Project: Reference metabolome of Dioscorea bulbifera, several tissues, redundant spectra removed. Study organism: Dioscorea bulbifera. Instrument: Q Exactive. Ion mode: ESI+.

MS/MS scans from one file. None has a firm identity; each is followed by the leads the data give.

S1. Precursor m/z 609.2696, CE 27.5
55.055[8] <C4H7+>; 67.055[20] <C5H7+>; 69.071[8] <C5H9+>; 79.055[18] <C6H7+>; 81.070[15] <C6H9+>; 91.055[15] <C7H7+>; 93.070[17] <C7H9+>; 95.086[13] <C7H11+>; 105.070[14] <C8H9+>; 107.086[9] <C8H11+>; 117.070[8] <C9H9+>; 119.086[10] <C9H11+>; 121.101[6] <C9H13+>; 131.085[9] <C10H11+>; 133.101[6] <C10H13+>; 145.101[12] <C11H13+>; 147.116[6] <C11H15+>; 157.101[5] <C12H13+>; 159.117[9] <C12H15+>; 257.190[7] <C18H25O+>; 275.200[8] <C18H27O2+>; 421.238[5]; 461.190[8] <C33H23N3+•>; 475.209[10]; 476.217[10] <C27H30N3O5+>; 477.222[7]; 485.234[11] <C32H29N4O+>; 489.228[9]; 503.244[8]; 504.249[6] <C29H34N3O5+>; 515.245[9]; 531.239[21] <C33H31N4O3+>; 550.256[8] <C33H34N4O4+•>; 559.232[9] <C34H31N4O4+>; 591.259[33] <C35H35N4O5+>; 609.270[100] <C35H37N4O6+ precursor>
Best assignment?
Tentative composition C35H37N4O6+.

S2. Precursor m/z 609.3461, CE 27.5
67.055[31] <C5H7+>; 69.034[23] <C4H5O+>; 69.071[21] <C5H9+>; 79.055[25] <C6H7+>; 81.070[78] <C6H9+>; 85.029[59] <C4H5O2+>; 91.054[20] <C7H7+>; 93.070[44] <C7H9+>; 95.086[63] <C7H11+>; 97.029[21] <C5H5O2+>; 105.070[30] <C8H9+>; 107.086[41] <C8H11+>; 109.065[61] <C7H9O+>; 109.102[41] <C8H13+>; 119.085[20] <C9H11+>; 121.101[44] <C9H13+>; 123.117[18] <C9H15+>; 127.039[20] <C6H7O3+>; 133.101[32] <C10H13+>; 135.117[15] <C10H15+>; 145.101[18] <C11H13+>; 147.117[32] <C11H15+>; 149.133[20] <C11H17+>; 157.101[56] <C12H13+>; 159.117[35] <C12H15+>; 171.117[14] <C13H15+>; 215.180[14] <C16H23+>; 253.195[100] <C19H25+>; 271.205[39] <C19H27O+>; 289.253[19] <C20H33O+>; 301.069[24] <C16H13O6+>; 307.262[34] <C20H35O2+>; 429.206[23]; 433.259[25]; 447.216[49]; 591.349[15]
What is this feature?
C29H53O13+; most likely C29H52O13 as [M+H]+. No structure assigned.

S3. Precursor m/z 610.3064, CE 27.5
55.055[8] <C4H7+>; 56.050[14] <C3H6N+>; 67.055[15] <C5H7+>; 69.034[13] <C4H5O+>; 69.071[6] <C5H9+>; 71.050[10] <C4H7O+>; 79.055[9] <C6H7+>; 81.034[13] <C5H5O+>; 81.070[16] <C6H9+>; 84.045[6] <C4H6NO+>; 85.029[31] <C4H5O2+>; 91.055[7] <C7H7+>; 93.070[8] <C7H9+>; 95.086[12] <C7H11+>; 97.029[16] <C5H5O2+>; 99.044[14] <C5H7O2+>; 103.039[14] <C4H7O3+>; 107.086[6] <C8H11+>; 109.029[11] <C6H5O2+>; 109.101[6] <C8H13+>; 110.060[9] <C6H8NO+>; 126.055[5] <C6H8NO2+>; 127.039[28] <C6H7O3+>; 128.043[9]; 137.024[6] <C7H5O3+>; 145.049[11] <C6H9O4+>; 153.018[6] <C7H5O4+>; 290.211[10] <C18H28NO2+>; 302.073[9]; 303.050[100] <C15H11O7+>; 304.053[80]; 305.055[7]; 308.222[37] <C18H30NO3+>; 326.232[42] <C18H32NO4+>; 344.243[46] <C18H34NO5+>; 362.253[45] <C18H36NO6+>
What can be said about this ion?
Tentative composition C27H48NO14+.
